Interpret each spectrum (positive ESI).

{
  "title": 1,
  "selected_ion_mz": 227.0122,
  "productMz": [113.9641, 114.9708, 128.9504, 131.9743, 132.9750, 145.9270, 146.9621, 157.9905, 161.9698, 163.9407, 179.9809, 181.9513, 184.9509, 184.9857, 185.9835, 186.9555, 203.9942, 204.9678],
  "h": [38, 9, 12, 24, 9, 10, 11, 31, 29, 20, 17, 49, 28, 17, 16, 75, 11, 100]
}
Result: Reads as inorganic or metal-containing ion. RT = 14.2 min

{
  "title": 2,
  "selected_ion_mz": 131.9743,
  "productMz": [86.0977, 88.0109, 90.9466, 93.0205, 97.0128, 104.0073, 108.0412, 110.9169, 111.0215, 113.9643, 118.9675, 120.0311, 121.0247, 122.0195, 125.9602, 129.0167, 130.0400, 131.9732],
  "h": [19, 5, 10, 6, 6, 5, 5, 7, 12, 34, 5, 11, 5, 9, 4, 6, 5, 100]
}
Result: Probably not a sample metabolite as such: iron adduct ion, FeC2H6NO2+. A better scan would help confirm this. RT = 14.2 min

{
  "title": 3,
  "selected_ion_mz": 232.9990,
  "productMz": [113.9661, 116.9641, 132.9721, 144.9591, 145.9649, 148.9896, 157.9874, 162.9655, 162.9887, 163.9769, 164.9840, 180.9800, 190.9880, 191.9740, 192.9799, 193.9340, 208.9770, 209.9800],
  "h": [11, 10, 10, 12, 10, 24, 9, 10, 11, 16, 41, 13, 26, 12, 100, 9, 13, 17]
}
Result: Neutral losses: C2H2O to 190.9880. RT = 14.2 min

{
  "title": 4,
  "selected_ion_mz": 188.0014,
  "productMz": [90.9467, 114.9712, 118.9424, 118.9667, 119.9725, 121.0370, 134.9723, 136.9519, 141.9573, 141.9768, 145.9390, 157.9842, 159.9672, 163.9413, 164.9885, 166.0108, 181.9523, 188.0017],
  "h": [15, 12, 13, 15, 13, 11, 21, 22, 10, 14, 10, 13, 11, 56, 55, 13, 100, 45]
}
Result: Reads as inorganic or metal-containing ion. A better scan would help confirm this. RT = 14.2 min

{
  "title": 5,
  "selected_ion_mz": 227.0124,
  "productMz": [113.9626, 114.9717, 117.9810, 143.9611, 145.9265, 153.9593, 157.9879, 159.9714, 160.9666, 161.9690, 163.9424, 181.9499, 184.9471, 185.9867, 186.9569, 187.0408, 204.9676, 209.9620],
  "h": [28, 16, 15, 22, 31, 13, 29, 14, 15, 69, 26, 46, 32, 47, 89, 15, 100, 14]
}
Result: Reads as inorganic or metal-containing ion. A better scan would help confirm this. RT = 14.2 min

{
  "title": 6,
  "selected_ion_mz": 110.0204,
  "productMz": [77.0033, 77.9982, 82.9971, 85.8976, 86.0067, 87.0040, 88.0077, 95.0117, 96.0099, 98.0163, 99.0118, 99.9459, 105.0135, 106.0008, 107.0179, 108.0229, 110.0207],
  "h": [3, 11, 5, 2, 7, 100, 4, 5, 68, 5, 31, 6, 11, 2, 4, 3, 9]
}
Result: Probably not a sample metabolite as such: magnesium adduct ion, MgC2H4N3O+. A better scan would help confirm this. RT = 14.3 min

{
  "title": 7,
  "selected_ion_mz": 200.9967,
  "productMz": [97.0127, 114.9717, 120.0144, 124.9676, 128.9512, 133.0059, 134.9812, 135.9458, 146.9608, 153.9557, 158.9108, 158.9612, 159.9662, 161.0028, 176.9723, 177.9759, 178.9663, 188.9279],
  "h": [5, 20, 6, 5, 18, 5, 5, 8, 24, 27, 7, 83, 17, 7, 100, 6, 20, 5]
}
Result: Reads as inorganic or metal-containing ion. RT = 14.3 min

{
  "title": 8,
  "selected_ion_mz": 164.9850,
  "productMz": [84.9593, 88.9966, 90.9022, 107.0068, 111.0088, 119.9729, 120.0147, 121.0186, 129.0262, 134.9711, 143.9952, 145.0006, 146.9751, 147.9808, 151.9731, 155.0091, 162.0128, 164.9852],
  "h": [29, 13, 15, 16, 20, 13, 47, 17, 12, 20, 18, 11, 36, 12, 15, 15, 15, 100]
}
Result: Neutral losses: H2O to 146.9751. RT = 14.3 min

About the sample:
Species: Mus musculus
MS platform: Bruker impact HD (Q-TOF)
Preparation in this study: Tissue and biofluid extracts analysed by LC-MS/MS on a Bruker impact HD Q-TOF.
Study design: Metabolomics of maternal and fetal tissues and biofluids in a mouse maternal immune stimulation (MIA) model at embryonic day 17.5. Dams were injected with saline or poly(I:C), and many organs were sampled to study the fetomaternal metabolome and the microbiome's role.
Sample: treatment: poly(I:C) (maternal immune stimulation); time: embryonic day 17.5; material: maternal liver
Data set: Maternal and fetal metabolites during MIA (mouse) E17.5
